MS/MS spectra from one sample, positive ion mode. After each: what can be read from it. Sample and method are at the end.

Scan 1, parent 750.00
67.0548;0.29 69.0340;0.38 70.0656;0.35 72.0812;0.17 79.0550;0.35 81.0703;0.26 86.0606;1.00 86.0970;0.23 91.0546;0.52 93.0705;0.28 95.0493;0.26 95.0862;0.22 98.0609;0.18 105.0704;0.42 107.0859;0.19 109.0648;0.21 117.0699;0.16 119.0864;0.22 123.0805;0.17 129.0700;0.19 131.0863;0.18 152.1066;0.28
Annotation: By mass alone: 129.0700 C10H9+, 117.0699 C9H9+, 109.0648 C7H9O+, 107.0859 C8H11+, 105.0704 C8H9+, 95.0493 C6H7O+, 91.0546 C7H7+, 86.0970 C5H12N+, 81.0703 C6H9+, 72.0812 C4H10N+, 70.0656 C4H8N+. Possible markers: 91.0546 (benzyl or tropylium), 86.0970 (leucine or isoleucine immonium), 70.0656 (proline immonium). Formula: undetermined. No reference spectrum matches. Observed at 589 s.

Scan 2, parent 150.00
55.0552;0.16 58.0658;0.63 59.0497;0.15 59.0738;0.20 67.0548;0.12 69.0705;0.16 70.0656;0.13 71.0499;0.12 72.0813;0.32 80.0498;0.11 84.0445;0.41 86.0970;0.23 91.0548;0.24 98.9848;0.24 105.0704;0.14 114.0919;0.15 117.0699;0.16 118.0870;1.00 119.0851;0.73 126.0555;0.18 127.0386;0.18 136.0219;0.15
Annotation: Formula: undetermined. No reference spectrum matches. Observed at 589 s.

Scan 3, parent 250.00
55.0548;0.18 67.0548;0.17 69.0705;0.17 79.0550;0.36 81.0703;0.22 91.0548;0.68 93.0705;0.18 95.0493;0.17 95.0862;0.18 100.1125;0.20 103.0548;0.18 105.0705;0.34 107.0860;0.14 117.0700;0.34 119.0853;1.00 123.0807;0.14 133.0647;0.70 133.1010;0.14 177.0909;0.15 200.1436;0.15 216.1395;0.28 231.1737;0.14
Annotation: By mass alone: 95.0493 C6H7O+. Formula: undetermined. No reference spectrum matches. Observed at 589 s.

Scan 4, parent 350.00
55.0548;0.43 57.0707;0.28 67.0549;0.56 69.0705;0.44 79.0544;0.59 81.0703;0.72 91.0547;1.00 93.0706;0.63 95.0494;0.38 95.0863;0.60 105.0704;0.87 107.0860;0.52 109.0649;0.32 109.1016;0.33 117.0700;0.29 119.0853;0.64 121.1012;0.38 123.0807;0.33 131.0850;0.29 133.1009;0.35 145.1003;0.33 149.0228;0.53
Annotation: By mass alone: 119.0853 C9H11+, 117.0700 C9H9+, 109.1016 C8H13+, 109.0649 C7H9O+, 107.0860 C8H11+, 95.0494 C6H7O+, 91.0547 C7H7+, 81.0703 C6H9+, 79.0544 C6H7+. Possible markers: 91.0547 (benzyl or tropylium). Formula: undetermined. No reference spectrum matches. Observed at 589 s.

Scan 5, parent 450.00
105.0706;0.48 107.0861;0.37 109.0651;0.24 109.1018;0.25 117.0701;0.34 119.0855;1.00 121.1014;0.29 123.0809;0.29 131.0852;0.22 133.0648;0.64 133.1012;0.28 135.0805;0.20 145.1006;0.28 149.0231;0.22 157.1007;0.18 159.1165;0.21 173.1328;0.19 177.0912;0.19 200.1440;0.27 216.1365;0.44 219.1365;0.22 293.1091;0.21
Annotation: By mass alone: 173.1328 C13H17+, 119.0855 C9H11+, 117.0701 C9H9+, 109.0651 C7H9O+. Formula: undetermined. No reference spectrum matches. Observed at 589 s.

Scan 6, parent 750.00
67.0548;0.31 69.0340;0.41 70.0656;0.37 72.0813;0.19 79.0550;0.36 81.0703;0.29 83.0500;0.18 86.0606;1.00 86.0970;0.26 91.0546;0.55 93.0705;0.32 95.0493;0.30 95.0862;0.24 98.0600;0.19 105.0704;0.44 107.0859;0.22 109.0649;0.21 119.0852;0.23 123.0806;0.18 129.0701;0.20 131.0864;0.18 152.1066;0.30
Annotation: By mass alone: 129.0701 C10H9+, 119.0852 C9H11+, 109.0649 C7H9O+, 107.0859 C8H11+, 105.0704 C8H9+, 98.0600 C5H8NO+, 95.0493 C6H7O+, 91.0546 C7H7+, 81.0703 C6H9+, 72.0813 C4H10N+, 70.0656 C4H8N+. Possible markers: 91.0546 (benzyl or tropylium), 70.0656 (proline immonium). Formula: undetermined. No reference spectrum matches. Observed at 590 s.

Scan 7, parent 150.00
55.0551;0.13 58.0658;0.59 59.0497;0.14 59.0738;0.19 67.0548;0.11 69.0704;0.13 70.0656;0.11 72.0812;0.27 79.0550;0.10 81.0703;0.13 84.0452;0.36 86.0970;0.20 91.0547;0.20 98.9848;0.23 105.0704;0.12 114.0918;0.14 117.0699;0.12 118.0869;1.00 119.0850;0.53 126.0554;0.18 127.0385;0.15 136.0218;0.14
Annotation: Formula: undetermined. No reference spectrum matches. Observed at 590 s.

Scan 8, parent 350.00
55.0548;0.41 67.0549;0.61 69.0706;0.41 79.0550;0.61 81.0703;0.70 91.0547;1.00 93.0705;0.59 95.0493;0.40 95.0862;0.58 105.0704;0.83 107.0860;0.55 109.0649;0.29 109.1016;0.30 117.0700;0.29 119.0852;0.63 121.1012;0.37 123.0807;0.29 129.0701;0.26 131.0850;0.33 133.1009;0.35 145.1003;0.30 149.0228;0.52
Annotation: By mass alone: 129.0701 C10H9+, 119.0852 C9H11+, 117.0700 C9H9+, 109.1016 C8H13+, 109.0649 C7H9O+, 107.0860 C8H11+, 105.0704 C8H9+, 95.0493 C6H7O+, 91.0547 C7H7+, 81.0703 C6H9+. Possible markers: 91.0547 (benzyl or tropylium). Formula: undetermined. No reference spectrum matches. Observed at 590 s.

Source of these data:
Source given for the study: Water
Preparation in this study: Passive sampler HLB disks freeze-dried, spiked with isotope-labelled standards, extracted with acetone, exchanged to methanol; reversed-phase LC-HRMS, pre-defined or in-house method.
Material: drinking water passive sampler extract
Method: in-house method, reversed-phase LC-HRMS
Tags: Network
